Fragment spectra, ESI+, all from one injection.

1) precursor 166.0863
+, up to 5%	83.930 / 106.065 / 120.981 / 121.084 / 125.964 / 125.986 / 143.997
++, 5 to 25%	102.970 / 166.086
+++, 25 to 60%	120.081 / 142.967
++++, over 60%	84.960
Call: Ion formula C9H12NO2+; adduct and structure open. Much of the strong signal is not assigned to this ion. RT = 182 s

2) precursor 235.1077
++, 5 to 25%	98.137 / 133.075 / 147.091 [C9H11N2+ (C3H4O3 lost)] / 192.086
+++, 25 to 60%	191.082 [C10H11N2O2+ (C2H4O lost)]
++++, over 60%	217.098 [C12H13N2O2+ (H2O lost)] / 235.108 [C12H15N2O3+ (precursor)]
Call: [M+H]+ of C12H14N2O3; best candidate, uncertain: 4-(2-hydroxyethyl)-6,7-dimethyl-1H-quinoxaline-2,3-dione, Cc1cc2[nH]c(=O)c(=O)n(CCO)c2cc1C. RT = 173 s.
Structure candidates for C12H14N2O3 [M+H]+, most likely first: 4-(2-hydroxyethyl)-6,7-dimethyl-1H-quinoxaline-2,3-dione, Cc1cc2[nH]c(=O)c(=O)n(CCO)c2cc1C, p=54% | other, p=46%

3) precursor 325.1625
++, 5 to 25%	244.041 / 282.237
+++, 25 to 60%	307.152 [C15H24NaO5+ (H2O lost)] / 325.162 [C15H26NaO6+ (precursor)]
++++, over 60%	263.162 [C14H24NaO3+ (CH2O3 lost)]
Call: Tentatively the lipid FA 15:2;O4 (C15H26O6, [M+Na]+). RT = 177 s

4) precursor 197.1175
+, up to 5%	67.896 / 97.065 [C6H9O+ (C5H8O2 lost)]
++, 5 to 25%	69.034 [C4H5O+ (C7H12O2 lost)] / 71.050 [C4H7O+ (C7H10O2 lost)] / 72.937 / 90.948 / 91.054 [C7H7+ (C4H10O3 lost)] / 93.070 [C7H9+ (C4H8O3 lost)] / 93.908 / 95.049 [C6H7O+ (C5H10O2 lost)] / 107.085 [C8H11+ (C3H6O3 lost)] / 109.065 [C7H9O+ (C4H8O2 lost)] / 109.101 [C8H13+ (C3H4O3 lost)] / 115.964 / 132.976 / 133.975 / 135.117 [C10H15+ (CH2O3 lost)] / 138.099 / 141.055 [C7H9O3+ (C4H8 lost)] / 147.122 / 161.097 [C11H13O+ (2 H2O lost)] / 168.996 / 182.059
+++, 25 to 60%	83.049 [C5H7O+ (C6H10O2 lost)] / 114.966 / 131.974 / 133.101 [C10H13+ (CH2O2 + H2O lost)] / 179.107 [C11H15O2+ (H2O lost)]
++++, over 60%	113.060 [C6H9O2+ (C5H8O lost)] / 113.964 / 137.096 [C9H13O+ (C2H4O2 lost)] / 197.118 [C11H17O3+ (precursor)]
Call: Ion formula C11H17O3+; adduct and structure open. RT = 178 s

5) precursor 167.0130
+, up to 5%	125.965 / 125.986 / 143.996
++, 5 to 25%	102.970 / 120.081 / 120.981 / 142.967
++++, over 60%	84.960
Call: Reads as inorganic or metal-containing ion. RT = 180 s

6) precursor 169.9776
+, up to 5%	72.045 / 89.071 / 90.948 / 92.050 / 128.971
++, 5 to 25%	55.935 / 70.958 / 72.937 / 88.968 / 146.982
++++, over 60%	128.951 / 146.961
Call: Reads as inorganic or metal-containing ion. RT = 170 s

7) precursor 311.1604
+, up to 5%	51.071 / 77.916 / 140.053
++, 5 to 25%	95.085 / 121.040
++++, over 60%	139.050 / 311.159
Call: Tentative formulas, best first: C15H23N2O5+, score 0.67. The first would be C15H22N2O5 as [M+H]+. Under C15H23N2O5+: fragments: 139.050 C6H7N2O2+, 121.040 C6H5N2O+, 95.085 C7H11+. RT = 176 s

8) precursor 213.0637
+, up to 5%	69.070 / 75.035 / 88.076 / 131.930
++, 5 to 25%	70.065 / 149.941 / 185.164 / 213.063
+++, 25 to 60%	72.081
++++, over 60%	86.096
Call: Ion formula C10H10N2NaO2+; adduct and structure open. This ion alone may not settle the call. Much of the strong signal is not assigned to this ion. RT = 172 s

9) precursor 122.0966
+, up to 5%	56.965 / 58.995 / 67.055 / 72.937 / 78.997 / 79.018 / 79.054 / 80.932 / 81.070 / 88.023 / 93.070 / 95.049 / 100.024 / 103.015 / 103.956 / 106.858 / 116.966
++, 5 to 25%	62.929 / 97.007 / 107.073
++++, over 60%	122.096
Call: Ion formula probably C8H12N+. RT = 172 s

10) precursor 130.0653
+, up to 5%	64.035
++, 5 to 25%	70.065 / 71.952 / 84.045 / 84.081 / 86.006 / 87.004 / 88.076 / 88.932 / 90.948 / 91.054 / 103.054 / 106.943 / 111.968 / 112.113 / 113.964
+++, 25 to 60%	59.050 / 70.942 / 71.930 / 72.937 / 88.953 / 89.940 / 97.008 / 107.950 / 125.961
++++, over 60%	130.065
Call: Ion formula C9H8N+; adduct and structure open. This ion alone may not settle the call. Much of the strong signal is not assigned to this ion. RT = 178 s

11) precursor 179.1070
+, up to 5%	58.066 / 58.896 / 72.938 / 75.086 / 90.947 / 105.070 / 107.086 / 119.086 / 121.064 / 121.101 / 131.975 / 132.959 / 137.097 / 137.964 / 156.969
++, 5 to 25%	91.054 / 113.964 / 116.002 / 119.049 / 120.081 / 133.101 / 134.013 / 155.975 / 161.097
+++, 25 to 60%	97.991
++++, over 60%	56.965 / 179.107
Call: Ion formula C11H15O2+; adduct and structure open. A better scan would help confirm this. RT = 176 s

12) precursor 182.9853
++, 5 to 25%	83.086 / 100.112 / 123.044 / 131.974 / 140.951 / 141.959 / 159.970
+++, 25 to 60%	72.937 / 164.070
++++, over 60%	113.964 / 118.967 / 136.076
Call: Reads as inorganic or metal-containing ion. A better scan would help confirm this. RT = 172 s

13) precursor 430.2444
+, up to 5%	86.097 / 99.044 [C5H7O2+] / 156.842 / 216.144 / 217.127 / 277.258
++, 5 to 25%	81.070 [C6H9+] / 84.081 [C5H10N+ tetrahydropyridinium (piperidine type)] / 102.091 [C5H12NO+] / 115.039 [C5H7O3+ (piece *C(=O)CCC(=O)OC)] / 430.242 [C21H36NO8+ (precursor)]
+++, 25 to 60%	123.117 [C9H15+] / 159.065 [C7H11O4+ (piece *CCOC(=O)CCC(=O)OC)]
++++, over 60%	216.123 [C10H18NO4+]
Call: [M+H]+ of C21H35NO8, probably COC(=O)CCC(=O)OCCN1C(C)(C)CC(OC(=O)CCC(=O)OC)CC1(C)C. Class: Carboxylic acids and derivatives. RT = 186 s.
Structure candidates for C21H35NO8 [M+H]+, most likely first: COC(=O)CCC(=O)OCCN1C(C)(C)CC(OC(=O)CCC(=O)OC)CC1(C)C, p=77% | other, p=23%

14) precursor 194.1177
+, up to 5%	55.055 [C4H7+ (C7H9NO2 lost)] / 93.070 / 97.101 [C7H13+ (C4H3NO2 lost)] / 98.060 [C5H8NO+ (C6H8O lost)] / 105.070 / 107.049 / 112.967 / 121.101 / 129.979 / 130.988 / 133.101 / 136.047 / 152.107
++, 5 to 25%	58.066 [C3H8N+ (C8H8O2 lost)] / 71.952 / 111.969 / 112.978 / 124.112 [C8H14N+ (C3H2O2 lost)] / 138.128 [C9H16N+ (C2O2 lost)] / 166.122 [C10H16NO+ (CO lost)]
+++, 25 to 60%	135.044 [C8H7O2+ (C3H9N lost)]
++++, over 60%	194.117 [C11H16NO2+ (precursor)]
Call: C11H16NO2+; most likely C11H16NO2 as [M]+. No structure assigned. RT = 179 s.
Structure candidates for C11H16NO2 [M]+, most likely first: (4-carboxyphenyl)methyl-trimethylazanium, C[N+](C)(C)Cc1ccc(C(=O)O)cc1, p=48% | (3-carboxyphenyl)methyl-trimethylazanium, C[N+](C)(C)Cc1cccc(C(=O)O)c1, p=3% | other, p=49%

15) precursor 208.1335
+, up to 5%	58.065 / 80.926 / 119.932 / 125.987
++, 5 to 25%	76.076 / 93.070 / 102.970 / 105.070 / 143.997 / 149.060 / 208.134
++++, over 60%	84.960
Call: Ion formula probably C12H18NO2+. Much of the strong signal is not assigned to this ion. RT = 173 s

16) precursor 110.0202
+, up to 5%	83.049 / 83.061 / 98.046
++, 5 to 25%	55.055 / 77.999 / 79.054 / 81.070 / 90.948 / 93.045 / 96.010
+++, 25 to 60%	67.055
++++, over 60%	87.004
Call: Reads as magnesium adduct ion (MgC2H4N3O+). A better scan would help confirm this. RT = 170 s

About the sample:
Organism: Rattus
Instrument: Q Exactive
Preparation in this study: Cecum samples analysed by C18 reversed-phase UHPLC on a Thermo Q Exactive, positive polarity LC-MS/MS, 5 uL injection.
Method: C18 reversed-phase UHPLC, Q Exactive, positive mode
Material: cecum
Project: SEED - Rat Cecum
Tags: SEED, CMI, rat, cecum
